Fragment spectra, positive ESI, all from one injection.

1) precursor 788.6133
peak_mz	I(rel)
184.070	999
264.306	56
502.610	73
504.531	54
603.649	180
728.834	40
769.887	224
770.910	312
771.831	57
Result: The ion is C44H87NO8P+. Retention time: 68.8 min.

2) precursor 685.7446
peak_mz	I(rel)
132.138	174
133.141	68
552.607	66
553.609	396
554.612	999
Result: Reads as inorganic or metal-containing ion. A better scan would help confirm this. Confidence 0.76. Retention time: 68.3 min.

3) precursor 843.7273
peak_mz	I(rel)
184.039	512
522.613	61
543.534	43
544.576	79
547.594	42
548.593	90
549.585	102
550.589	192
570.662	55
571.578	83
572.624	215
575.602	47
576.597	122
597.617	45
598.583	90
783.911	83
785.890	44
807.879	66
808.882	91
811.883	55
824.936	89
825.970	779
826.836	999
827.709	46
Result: Ion formula probably C49H100N2O6P+. A better scan would help confirm this. Retention time: 68.5 min.

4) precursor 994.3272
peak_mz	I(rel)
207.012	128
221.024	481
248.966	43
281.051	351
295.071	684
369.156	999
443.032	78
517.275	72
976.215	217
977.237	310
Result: Reads as siloxane background ion. A better scan would help confirm this. Confidence 0.93. Retention time: 68.2 min.

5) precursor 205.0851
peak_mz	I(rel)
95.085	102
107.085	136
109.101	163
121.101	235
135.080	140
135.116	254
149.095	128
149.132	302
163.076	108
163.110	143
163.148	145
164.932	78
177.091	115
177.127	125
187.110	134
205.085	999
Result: The ion is C12H13O3+. Retention time: 68.4 min.

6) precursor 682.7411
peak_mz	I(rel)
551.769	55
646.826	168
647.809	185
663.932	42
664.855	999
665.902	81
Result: Reads as inorganic or metal-containing ion. A better scan would help confirm this. Confidence 0.77. Retention time: 68.4 min.

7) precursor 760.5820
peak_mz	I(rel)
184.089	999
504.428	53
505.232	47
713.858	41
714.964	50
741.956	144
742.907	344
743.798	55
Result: Ion formula probably C42H83NO8P+. Class: Glycerophospholipids. Confidence 0.83. Retention time: 68.7 min.

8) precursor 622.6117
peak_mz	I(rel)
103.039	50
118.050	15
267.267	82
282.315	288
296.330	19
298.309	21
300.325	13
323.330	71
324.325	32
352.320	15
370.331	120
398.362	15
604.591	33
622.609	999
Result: Tentative formulas, best first: C40H80NO3+ (score 0.51, explains 87%). Top candidate: [M+H]+ of C40H79NO3. If C40H80NO3+: fragment formulas: 398.362 C24H48NO3+, 370.331 C22H44NO3+, 352.320 C22H42NO2+, 324.325 C21H42NO+, 323.330 C22H43O+, 300.325 C19H42NO+, 298.309 C19H40NO+, 296.330 C20H42N+, 282.315 C19H40N+, 267.267 C18H35O+, 118.050 C4H8NO3+, 103.039 C4H7O3+. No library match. Retention time: 68.9 min.

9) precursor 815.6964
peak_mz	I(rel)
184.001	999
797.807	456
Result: Tentatively the lipid SM 42:1;O2 (C47H95N2O6P, [M+H]+). A better scan would help confirm this. Confidence 0.70. Retention time: 68.2 min.

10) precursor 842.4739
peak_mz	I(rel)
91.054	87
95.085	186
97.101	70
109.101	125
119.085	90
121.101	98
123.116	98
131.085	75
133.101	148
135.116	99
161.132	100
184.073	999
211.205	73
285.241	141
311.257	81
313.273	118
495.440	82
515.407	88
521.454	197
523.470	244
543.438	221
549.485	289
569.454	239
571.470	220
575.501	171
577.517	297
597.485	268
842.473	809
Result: By mass alone: 161.132 C12H17+, 135.116 C10H15+, 133.101 C10H13+, 131.085 C10H11+, 123.116 C9H15+, 121.101 C9H13+, 119.085 C9H11+, 109.101 C8H13+, 97.101 C7H13+, 95.085 C7H11+, 91.054 C7H7+. No formula scored well. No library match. Retention time: 68.7 min.

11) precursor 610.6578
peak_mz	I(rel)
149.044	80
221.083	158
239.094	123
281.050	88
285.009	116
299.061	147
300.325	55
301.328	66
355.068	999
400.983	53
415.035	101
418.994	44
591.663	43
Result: Reads as siloxane background ion. Confidence 0.95. Retention time: 68.2 min.

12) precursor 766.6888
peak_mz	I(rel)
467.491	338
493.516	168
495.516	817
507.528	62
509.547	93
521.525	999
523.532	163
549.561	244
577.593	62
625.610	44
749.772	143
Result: The ion is C47H92NO6+. A better scan would help confirm this. Retention time: 68.6 min.

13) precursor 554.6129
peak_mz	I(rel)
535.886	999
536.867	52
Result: Reads as inorganic or metal-containing ion. Confidence 0.80. Retention time: 69.0 min.

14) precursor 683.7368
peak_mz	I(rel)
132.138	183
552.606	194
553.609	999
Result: Reads as inorganic or metal-containing ion. A better scan would help confirm this. Confidence 0.72. Retention time: 69.0 min.

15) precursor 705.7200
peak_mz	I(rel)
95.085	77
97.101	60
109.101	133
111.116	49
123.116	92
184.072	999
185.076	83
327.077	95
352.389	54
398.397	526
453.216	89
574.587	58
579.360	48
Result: By mass alone: 123.116 C9H15+, 109.101 C8H13+, 97.101 C7H13+, 95.085 C7H11+. No formula scored well. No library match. Retention time: 68.3 min.

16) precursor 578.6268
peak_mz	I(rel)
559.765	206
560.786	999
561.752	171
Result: Reads as inorganic or metal-containing ion. Confidence 0.80. Retention time: 68.7 min.

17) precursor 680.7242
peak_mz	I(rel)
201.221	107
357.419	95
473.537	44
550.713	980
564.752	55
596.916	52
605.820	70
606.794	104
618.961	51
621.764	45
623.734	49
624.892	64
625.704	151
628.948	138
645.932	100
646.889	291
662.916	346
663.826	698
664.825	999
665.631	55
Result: Reads as inorganic or metal-containing ion. A better scan would help confirm this. Confidence 0.62. Retention time: 68.6 min.

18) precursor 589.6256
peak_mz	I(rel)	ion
93.069	53	C7H9+
95.085	672	C7H11+
96.081	55
97.101	512	C7H13+
99.080	244	C6H11O+
109.101	999	C8H13+
111.116	414	C8H15+
113.096	75	C7H13O+
121.101	92	C9H13+
123.116	951	C9H15+
125.132	134	C9H17+
127.111	87	C8H15O+
135.116	59	C10H15+
137.132	424	C10H17+
141.127	76	C9H17O+
151.147	467	C11H19+
165.163	248	C12H21+
169.158	68	C11H21O+
179.179	59	C13H23+
183.174	75	C12H23O+
193.194	86	C14H25+
211.204	75	C14H27O+
266.283	48
320.330	75
321.334	62
348.361	117
349.365	94
572.611	58
Result: Ion formula probably C41H81O+. Confidence 0.52. Retention time: 68.8 min.

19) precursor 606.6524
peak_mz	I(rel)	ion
97.101	13	C7H13+
284.294	294	C18H38NO+
300.325	66	C19H42NO+
312.325	15	C20H42NO+
326.341	12	C21H44NO+
340.356	277	C22H46NO+
356.387	53	C23H50NO+
606.654	999	precursor
Result: Ion formula probably C41H84NO+. Confidence 0.67. Retention time: 68.9 min.
Candidates for C41H83NO [M+H]+, with the chance of each: CCCCCCCCCCCCCCCCCCCCCC(=O)NCCCCCCCCCCCCCCCCCCC (in silico) (0.07) | CCCCCCCCCCCCCCCCCCCCCCCNC(=O)CCCCCCCCCCCCCCCCC (in silico) (0.05) | none of these (0.88)

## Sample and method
Species: Homo sapiens
MS platform: LTQ Orbitrap Velos
Treatment: mock infection (control)
Material: primary lung fibroblasts
Method: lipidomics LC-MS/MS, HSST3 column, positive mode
Time: 0 h
Title: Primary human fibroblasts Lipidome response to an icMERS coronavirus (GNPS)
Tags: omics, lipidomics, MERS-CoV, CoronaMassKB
